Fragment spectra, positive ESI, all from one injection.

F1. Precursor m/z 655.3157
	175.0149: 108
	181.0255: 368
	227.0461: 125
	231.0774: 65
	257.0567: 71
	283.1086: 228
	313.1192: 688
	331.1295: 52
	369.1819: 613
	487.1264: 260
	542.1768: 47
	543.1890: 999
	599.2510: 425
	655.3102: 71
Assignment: Mass differences fit C4H8 to 599.2510. Candidate ion formulas, none certain: C40H44N2NaO5+ (96% of fragment height). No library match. tR 17.7 min.

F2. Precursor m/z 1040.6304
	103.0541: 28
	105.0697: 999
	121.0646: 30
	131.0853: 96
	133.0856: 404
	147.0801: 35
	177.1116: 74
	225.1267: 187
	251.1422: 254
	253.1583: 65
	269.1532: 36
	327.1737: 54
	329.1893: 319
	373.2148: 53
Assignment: Low-mass fragments fit 131.0853 C10H11+, 105.0697 C8H9+. Formula: undetermined. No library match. tR 17.9 min.

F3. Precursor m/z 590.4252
	103.0390: 233 C4H7O3+
	121.0647: 272 C8H9O+
	131.0701: 54 C6H11O3+
	133.0858: 999
	147.0803: 126 C10H11O+
	149.0959: 67 C10H13O+
	165.0908: 364 C10H13O2+
	177.1118: 241
	209.1169: 143 C12H17O3+
	247.2052: 407 C17H27O+
	273.2211: 56 C19H29O+
	277.2161: 61 C18H29O2+
	291.2316: 716 C19H31O2+
	447.2583: 67 C22H39O9+ (C9H21N lost)
Assignment: Tentatively CCCCCCCCCc1ccc(OCCOCCOCCOCCOCCOCCOCCOCCO)cc1 or a related isomer (C31H56O9, [M+NH4]+). tR 18.0 min.
Possible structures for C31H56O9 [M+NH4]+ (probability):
13% CCCCCCCCCc1ccc(OCCOCCOCCOCCOCCOCCOCCOCCO)cc1
11% CCCCCCC(C)(C)c1ccc(OCCOCCOCCOCCOCCOCCOCCOCCO)cc1
76% not listed

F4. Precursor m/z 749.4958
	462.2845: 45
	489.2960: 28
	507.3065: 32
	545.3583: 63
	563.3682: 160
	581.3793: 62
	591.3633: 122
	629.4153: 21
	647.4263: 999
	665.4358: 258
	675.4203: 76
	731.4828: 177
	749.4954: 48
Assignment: Mass differences fit H2O to 731.4828. Candidate ion formulas, none certain: C39H74O11P+ (100% of fragment height); C41H69N2O10+ (100% of fragment height). If right, neutral C39H73O11P, [M+H]+. Assuming C39H74O11P+: assigned ions: 731.4828 C39H72O10P+, 675.4203 C35H64O10P+, 665.4358 C34H66O10P+, 647.4263 C34H64O9P+, 591.3633 C30H56O9P+, 581.3793 C29H58O9P+, 563.3682 C29H56O8P+, 545.3583 C29H54O7P+. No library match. tR 17.3 min.

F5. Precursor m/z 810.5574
	103.0388: 57 C4H7O3+
	121.0645: 161 C8H9O+
	131.0699: 115 C6H11O3+
	133.0856: 999 C6H13O3+
	147.0800: 148 C10H11O+
	149.0957: 100 C10H13O+
	165.0904: 154 C10H13O2+
	175.0959: 67 C8H15O4+
	177.1115: 209 C8H17O4+
	191.1060: 61 C12H15O2+
	207.9975: 84
	247.2049: 569 C17H27O+
	273.2206: 78 C19H29O+
	291.2311: 682 C19H31O2+
Assignment: Tentatively CCCCCCCCCc1ccc(OCCOCCOCCOCCOCCOCCOCCOCCOCCOCCOCCOCCOCCO)cc1 or a related isomer (C41H76O14, [M+NH4]+). Likely class: Phenol ethers. tR 16.7 min.
Possible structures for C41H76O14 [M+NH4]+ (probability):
22% CCCCCCCCCc1ccc(OCCOCCOCCOCCOCCOCCOCCOCCOCCOCCOCCOCCOCCO)cc1
6% CCC(C)CCC(CC)c1ccc(OCCOCCOCCOCCOCCOCCOCCOCCOCCOCCOCCOCCOCCO)cc1
5% CCCCCCC(C)(C)c1ccc(OCCOCCOCCOCCOCCOCCOCCOCCOCCOCCOCCOCCOCCO)cc1
4% CCCCCC(C)(CC)c1ccc(OCCOCCOCCOCCOCCOCCOCCOCCOCCOCCOCCOCCOCCO)cc1
63% not listed

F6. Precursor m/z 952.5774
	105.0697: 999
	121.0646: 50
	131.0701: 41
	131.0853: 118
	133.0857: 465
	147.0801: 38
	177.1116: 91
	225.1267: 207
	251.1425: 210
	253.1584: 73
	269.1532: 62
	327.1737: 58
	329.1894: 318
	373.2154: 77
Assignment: Low-mass fragments fit 131.0853 C10H11+, 105.0697 C8H9+. Formula: undetermined. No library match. tR 18.3 min.

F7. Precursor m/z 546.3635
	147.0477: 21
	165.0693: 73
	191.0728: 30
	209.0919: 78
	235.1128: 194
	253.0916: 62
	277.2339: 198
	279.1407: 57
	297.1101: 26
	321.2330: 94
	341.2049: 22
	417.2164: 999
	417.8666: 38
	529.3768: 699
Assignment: Composition C28H52NO9+; not identified further. This scan alone may not settle the call. Some main peaks are unassigned, so the spectrum may be mixed. tR 17.4 min.

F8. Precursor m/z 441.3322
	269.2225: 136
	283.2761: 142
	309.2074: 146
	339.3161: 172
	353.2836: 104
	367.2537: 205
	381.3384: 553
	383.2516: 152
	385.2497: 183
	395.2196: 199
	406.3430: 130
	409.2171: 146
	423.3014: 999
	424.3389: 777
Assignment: Composition C24H45N2O5+; not identified further. Another ion of the same compound would help confirm this. tR 16.6 min.

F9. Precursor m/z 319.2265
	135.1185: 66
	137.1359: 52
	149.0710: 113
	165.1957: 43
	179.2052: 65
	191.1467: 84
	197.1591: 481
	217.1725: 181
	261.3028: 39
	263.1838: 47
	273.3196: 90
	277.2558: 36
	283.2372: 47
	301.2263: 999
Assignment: Tentative composition C20H31O3+. Some main peaks are unassigned, so the spectrum may be mixed. tR 17.6 min.

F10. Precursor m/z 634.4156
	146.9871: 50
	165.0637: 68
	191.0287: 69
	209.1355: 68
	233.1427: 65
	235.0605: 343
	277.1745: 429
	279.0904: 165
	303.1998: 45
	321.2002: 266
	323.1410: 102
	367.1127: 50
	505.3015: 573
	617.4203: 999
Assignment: Composition C32H60NO11+; not identified further. This scan alone may not settle the call. Some main peaks are unassigned, so the spectrum may be mixed. tR 16.6 min.

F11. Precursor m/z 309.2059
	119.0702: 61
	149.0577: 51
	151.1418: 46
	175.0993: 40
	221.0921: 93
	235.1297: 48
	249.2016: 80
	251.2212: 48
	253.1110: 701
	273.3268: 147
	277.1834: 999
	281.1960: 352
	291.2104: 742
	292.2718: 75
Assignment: Composition C18H29O4+; not identified further. This scan alone may not settle the call. Some main peaks are unassigned, so the spectrum may be mixed. tR 18.0 min.

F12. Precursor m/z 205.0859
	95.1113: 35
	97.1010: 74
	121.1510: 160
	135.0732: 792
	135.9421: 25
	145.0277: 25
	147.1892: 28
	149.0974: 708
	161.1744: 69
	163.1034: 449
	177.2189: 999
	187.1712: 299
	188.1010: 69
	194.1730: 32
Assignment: Composition C12H13O3+; not identified further. This scan alone may not settle the call. Some main peaks are unassigned, so the spectrum may be mixed. tR 17.7 min.

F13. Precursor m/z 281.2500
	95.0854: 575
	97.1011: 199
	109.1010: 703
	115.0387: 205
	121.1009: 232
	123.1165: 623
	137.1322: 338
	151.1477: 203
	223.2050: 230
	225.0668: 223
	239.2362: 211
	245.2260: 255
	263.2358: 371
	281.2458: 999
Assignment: Formula: undetermined. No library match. tR 17.0 min.

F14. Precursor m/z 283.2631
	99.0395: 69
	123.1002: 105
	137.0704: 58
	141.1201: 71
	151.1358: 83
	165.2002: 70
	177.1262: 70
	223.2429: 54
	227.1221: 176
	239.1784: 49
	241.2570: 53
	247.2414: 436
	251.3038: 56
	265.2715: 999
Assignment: Tentative composition C18H35O2+. Some main peaks are unassigned, so the spectrum may be mixed. tR 17.9 min.

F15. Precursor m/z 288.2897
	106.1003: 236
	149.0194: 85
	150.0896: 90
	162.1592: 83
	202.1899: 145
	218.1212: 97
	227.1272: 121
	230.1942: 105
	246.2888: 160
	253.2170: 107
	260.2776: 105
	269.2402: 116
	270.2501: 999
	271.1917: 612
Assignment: Tentative composition C17H38NO2+. tR 17.6 min.

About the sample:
Organism: Homo sapiens
Instrument: LTQ Orbitrap Velos
Material: primary lung fibroblasts
Treatment: icMERS-CoV infection
Method: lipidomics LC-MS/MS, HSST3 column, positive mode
Time: 36 h
Project: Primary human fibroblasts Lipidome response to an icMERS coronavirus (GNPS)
